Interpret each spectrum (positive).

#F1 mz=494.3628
m=159.1185 i=6 "C12H15+" / m=322.3502 i=34 "C22H44N+" / m=323.3517 i=9 / m=340.3600 i=8 "C22H46NO+" / m=362.3111 i=5 / m=455.3721 i=5 / m=473.3651 i=7 / m=475.3866 i=11 / m=492.3794 i=5 / m=494.3617 i=100 "C25H53NO6P+ (precursor)"
-> Tentatively the lipid LPE O-20:1 (C25H52NO6P, [M+H]+). A better scan would help confirm this. (p = 0.68). Elutes at 9.8 min.

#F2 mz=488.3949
m=86.0963 i=17 "C5H12N+" / m=125.0657 i=5 / m=132.1032 i=100 "C6H14NO2+" / m=133.1052 i=14 / m=135.1165 i=7 "C10H15+" / m=279.2169 i=4 "C14H31O5+" / m=361.3099 i=5 "C24H41O2+" / m=377.2683 i=3 / m=455.3380 i=4 / m=473.3707 i=5
-> Best ion formula, uncertain: C27H54NO6+. A better scan would help confirm this. (p = 0.76). Elutes at 9.9 min.

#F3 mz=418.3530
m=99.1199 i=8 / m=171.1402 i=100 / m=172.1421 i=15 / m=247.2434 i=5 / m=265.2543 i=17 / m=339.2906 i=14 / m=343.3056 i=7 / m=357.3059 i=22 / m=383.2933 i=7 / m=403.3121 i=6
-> Formula candidates: C23H48NO5+ (score 0.35, explains 49%). Elutes at 10.0 min.

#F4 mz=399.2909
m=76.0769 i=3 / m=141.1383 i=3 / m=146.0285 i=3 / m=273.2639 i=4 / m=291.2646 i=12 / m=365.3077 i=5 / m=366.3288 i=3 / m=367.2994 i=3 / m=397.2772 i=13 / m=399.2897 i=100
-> Fragments with one fitting formula: 141.1383 C8H17N2+, 76.0769 C3H10NO+. Elutes at 10.2 min.

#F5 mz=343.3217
m=75.0440 i=35 "C3H7O2+" / m=83.0856 i=50 "C6H11+" / m=93.0552 i=84 "C3H9O3+" / m=97.1019 i=93 "C7H13+" / m=111.1188 i=48 "C8H15+" / m=125.1330 i=38 "C9H17+" / m=139.1483 i=28 "C10H19+" / m=311.2950 i=34 "C20H39O2+ (loss of CH4O)" / m=341.3033 i=100 / m=343.3205 i=34 "C21H43O3+ (precursor)"
-> The ion is C21H43O3+. (p = 1.00). Elutes at 10.5 min.

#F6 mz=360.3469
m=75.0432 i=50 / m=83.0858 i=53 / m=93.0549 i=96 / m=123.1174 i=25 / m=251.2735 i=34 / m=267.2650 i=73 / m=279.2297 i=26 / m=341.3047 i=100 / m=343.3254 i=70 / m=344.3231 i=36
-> Best ion formula, uncertain: C21H46NO3+. This ion alone may not settle the call. Much of the strong signal is not assigned to this ion. Elutes at 10.5 min.

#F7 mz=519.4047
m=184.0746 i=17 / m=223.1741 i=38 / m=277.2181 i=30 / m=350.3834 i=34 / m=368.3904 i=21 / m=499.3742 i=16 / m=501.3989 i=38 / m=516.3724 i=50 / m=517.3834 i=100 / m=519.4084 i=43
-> Unknown. Elutes at 10.6 min.

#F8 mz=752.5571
m=146.9837 i=33 "C4H4O4P+" / m=184.0749 i=100 / m=361.2766 i=22 "C23H37O3+" / m=571.4692 i=12 / m=573.4878 i=9 / m=613.5616 i=13 "C41H73O3+" / m=695.4572 i=9 / m=697.4752 i=15 / m=749.5894 i=14 / m=752.5651 i=21 "C43H79NO7P+ (precursor)"
-> Best ion formula, uncertain: C43H79NO7P+. (p = 0.75). Elutes at 10.7 min.

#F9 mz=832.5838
m=146.9826 i=23 "C2H5NaO4P+" / m=184.0750 i=100 / m=647.5008 i=10 / m=649.5189 i=19 / m=651.5399 i=8 / m=771.4879 i=9 / m=773.5104 i=19 "C43H75NaO8P+ (loss of C3H9N)" / m=774.5164 i=9 "C42H74NNaO8P+ (loss of C4H10)" / m=830.5613 i=24 / m=832.5837 i=65 "C46H84NNaO8P+ (precursor)"
-> Best ion formula, uncertain: C46H84NNaO8P+. Class: Glycerophospholipids. (p = 0.61). Elutes at 10.7 min.

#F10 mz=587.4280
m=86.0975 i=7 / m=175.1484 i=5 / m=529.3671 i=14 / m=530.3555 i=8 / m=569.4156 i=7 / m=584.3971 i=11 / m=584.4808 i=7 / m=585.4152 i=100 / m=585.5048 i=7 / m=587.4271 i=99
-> Best ion formula, uncertain: C34H60NaO6+. A better scan would help confirm this. Elutes at 10.7 min.

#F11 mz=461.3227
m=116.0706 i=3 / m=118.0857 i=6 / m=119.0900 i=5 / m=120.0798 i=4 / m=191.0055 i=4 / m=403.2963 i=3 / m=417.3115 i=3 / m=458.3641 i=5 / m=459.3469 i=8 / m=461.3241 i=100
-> Fragments with one fitting formula: 118.0857 C5H12NO2+, 116.0706 C5H10NO2+. Elutes at 11.2 min.

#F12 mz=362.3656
m=75.0447 i=36 "C3H7O2+" / m=86.1058 i=10 / m=93.0556 i=100 "C3H9O3+" / m=94.0558 i=7 / m=127.1463 i=8 / m=161.1033 i=9 / m=175.1514 i=16 / m=345.3364 i=59 "C21H45O3+ (loss of NH3)" / m=346.3376 i=17 / m=360.3281 i=7
-> Best ion formula, uncertain: C21H48NO3+. A better scan would help confirm this. (p = 0.85). Elutes at 11.2 min.

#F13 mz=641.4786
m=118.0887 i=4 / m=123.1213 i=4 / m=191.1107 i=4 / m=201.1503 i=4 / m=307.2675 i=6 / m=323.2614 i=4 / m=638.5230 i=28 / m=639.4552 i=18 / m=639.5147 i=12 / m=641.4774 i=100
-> Best ion formula, uncertain: C40H65O6+. A better scan would help confirm this. Elutes at 11.3 min.

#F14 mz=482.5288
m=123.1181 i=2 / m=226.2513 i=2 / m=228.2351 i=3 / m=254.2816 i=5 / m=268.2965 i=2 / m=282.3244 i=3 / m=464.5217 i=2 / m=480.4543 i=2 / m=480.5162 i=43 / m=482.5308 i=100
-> Formula candidates: C32H68NO+ (score 0.57, explains 37%). The first would be C32H67NO as [M+H]+. Assuming C32H68NO+: main product ions: 464.5217 C32H66N+, 228.2351 C14H30NO+, 123.1181 C9H15+. Elutes at 11.9 min.

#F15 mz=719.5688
m=184.0757 i=100 / m=185.0767 i=9 / m=556.5338 i=7 "C34H70NO4+" / m=577.5212 i=3 / m=717.5264 i=4 / m=719.5661 i=24 "C39H80N2O7P+ (precursor)"
-> Ion C39H80N2O7P+, likely [M+H]+ of C39H79N2O7P; structure open. (p = 0.89). Elutes at 12.0 min.

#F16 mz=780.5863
m=125.0016 i=4 / m=184.0757 i=100 / m=185.0763 i=3 / m=361.2775 i=3 / m=389.3093 i=7 "C25H41O3+" / m=777.5502 i=4 / m=778.5413 i=9 / m=780.5880 i=12 "C45H83NO7P+ (precursor)"
-> Best ion formula, uncertain: C45H83NO7P+. A better scan would help confirm this. (p = 0.52). Elutes at 12.1 min.

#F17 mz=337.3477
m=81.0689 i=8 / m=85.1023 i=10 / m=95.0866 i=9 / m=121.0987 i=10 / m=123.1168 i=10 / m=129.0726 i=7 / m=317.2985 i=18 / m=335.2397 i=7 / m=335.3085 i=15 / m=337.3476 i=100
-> Best ion formula, uncertain: C23H45O+. This ion alone may not settle the call. Elutes at 12.2 min.

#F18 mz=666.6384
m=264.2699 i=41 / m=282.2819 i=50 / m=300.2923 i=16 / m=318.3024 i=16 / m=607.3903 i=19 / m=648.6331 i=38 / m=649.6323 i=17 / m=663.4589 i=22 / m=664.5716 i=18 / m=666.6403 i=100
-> Tentatively the lipid Cer 42:1;O3 (C42H83NO4, [M+H]+). Elutes at 12.2 min.

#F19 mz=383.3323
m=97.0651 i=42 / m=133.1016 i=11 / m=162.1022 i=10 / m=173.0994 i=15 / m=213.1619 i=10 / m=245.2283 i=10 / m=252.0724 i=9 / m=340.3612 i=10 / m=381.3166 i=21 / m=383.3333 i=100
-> Best ion formula, uncertain: C27H43O+. A better scan would help confirm this. Elutes at 12.3 min.

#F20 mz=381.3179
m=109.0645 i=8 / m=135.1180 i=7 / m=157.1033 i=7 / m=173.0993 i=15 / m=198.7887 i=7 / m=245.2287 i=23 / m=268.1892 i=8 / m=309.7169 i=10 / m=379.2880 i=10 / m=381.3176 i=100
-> Fragments with one fitting formula: 135.1180 C10H15+. Elutes at 12.4 min.

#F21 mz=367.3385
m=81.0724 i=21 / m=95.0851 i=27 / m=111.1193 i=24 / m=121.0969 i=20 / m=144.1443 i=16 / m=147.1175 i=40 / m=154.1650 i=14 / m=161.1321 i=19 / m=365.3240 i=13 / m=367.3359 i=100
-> Best ion formula, uncertain: C27H43+. Elutes at 12.5 min.

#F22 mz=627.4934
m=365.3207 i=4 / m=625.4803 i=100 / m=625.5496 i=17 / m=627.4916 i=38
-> Best ion formula, uncertain: C38H68NaO5+. This ion alone may not settle the call. Elutes at 12.7 min.

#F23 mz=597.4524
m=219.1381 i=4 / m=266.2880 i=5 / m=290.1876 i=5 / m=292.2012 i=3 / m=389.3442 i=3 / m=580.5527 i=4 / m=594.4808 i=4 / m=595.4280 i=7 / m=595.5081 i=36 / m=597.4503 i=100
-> Unknown. Elutes at 12.9 min.

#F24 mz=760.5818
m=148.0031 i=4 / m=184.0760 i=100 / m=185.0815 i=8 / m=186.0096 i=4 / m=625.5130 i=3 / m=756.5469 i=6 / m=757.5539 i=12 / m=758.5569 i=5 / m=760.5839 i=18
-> Likely the lipid PC 34:1 (C42H82NO8P, [M+H]+). (p = 0.75). Elutes at 13.2 min.

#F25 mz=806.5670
m=86.0953 i=7 "C5H12N+" / m=125.0046 i=11 / m=146.9814 i=8 / m=184.0745 i=100 / m=185.0788 i=16 / m=802.8975 i=7 / m=803.5503 i=7 / m=803.5867 i=8 / m=804.5495 i=16 / m=806.5706 i=41 "C46H81NO8P+ (precursor)"
-> Likely the lipid PC 38:6 (C46H80NO8P, [M+H]+). (p = 0.75). Elutes at 13.7 min.

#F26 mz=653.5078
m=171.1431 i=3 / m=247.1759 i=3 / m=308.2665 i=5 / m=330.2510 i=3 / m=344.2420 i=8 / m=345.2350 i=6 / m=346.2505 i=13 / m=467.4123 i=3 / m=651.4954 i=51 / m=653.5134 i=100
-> Best ion formula, uncertain: C40H70NaO5+. This ion alone may not settle the call. Elutes at 13.7 min.

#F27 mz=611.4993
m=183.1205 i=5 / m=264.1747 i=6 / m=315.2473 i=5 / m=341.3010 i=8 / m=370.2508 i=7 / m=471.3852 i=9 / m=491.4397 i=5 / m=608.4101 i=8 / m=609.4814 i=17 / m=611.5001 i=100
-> Best ion formula, uncertain: C40H67O4+. A better scan would help confirm this. Elutes at 13.8 min.

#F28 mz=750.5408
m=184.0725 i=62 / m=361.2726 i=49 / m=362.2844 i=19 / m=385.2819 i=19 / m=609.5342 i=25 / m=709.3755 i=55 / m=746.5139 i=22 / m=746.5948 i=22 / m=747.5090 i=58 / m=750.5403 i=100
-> The ion is C43H77NO7P+. A better scan would help confirm this. Elutes at 13.9 min.

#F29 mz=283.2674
m=97.1053 i=17 / m=103.0752 i=20 "C5H11O2+" / m=111.1179 i=23 "C8H15+" / m=121.1021 i=24 "C9H13+" / m=135.1178 i=18 "C10H15+" / m=149.1356 i=24 / m=167.1523 i=19 / m=219.2133 i=36 "C16H27+ (loss of C2H8O2)" / m=257.2477 i=100 "C16H33O2+ (loss of C2H2)" / m=275.2656 i=26
-> Best ion formula, uncertain: C18H35O2+. A better scan would help confirm this. (p = 0.72). Elutes at 15.0 min.

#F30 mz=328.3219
m=109.1057 i=22 / m=123.1177 i=35 "C9H15+" / m=167.1454 i=22 "C11H19O+" / m=179.1796 i=24 "C13H23+" / m=245.2224 i=26 / m=247.2455 i=66 "C18H31+ (loss of C2H11NO2)" / m=265.2527 i=100 "C18H33O+ (loss of C2H9NO)" / m=266.2587 i=27 / m=285.2823 i=28 "C18H37O2+ (loss of C2H5N)" / m=311.2983 i=68 "C20H39O2+ (loss of NH3)"
-> Likely the lipid FA 18:1 ethyl ester (C20H38O2, [M+NH4]+). (p = 0.78). Elutes at 15.0 min.

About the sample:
Source: Mus musculus
Instrument: maXis
Preparation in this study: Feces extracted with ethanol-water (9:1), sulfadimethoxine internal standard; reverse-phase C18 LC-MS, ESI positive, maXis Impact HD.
Extract: ethanol-water (9:1)
Material: feces
Time: 11 months
Antibiotics: none
Health: NASH, HCC, CD8KO
Strain: C57Bl/6
Method: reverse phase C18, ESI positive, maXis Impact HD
Genotype: Cd8a knockout
Treatment: high-fat diet
Dataset: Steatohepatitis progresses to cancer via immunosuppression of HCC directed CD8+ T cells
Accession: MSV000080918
